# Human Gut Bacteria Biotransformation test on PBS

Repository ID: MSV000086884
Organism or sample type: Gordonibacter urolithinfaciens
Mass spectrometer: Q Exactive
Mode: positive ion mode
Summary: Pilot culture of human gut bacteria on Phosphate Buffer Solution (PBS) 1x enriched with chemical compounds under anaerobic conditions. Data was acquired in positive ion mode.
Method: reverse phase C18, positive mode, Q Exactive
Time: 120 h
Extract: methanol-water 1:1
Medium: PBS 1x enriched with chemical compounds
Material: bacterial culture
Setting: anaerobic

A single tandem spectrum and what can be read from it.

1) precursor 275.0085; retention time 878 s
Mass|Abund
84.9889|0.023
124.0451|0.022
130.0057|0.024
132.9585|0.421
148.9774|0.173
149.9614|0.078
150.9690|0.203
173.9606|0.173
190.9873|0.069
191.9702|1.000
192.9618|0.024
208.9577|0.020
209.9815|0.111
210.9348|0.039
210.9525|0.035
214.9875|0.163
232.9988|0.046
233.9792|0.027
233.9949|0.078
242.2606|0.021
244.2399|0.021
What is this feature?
Likely inorganic or metal-containing ion.
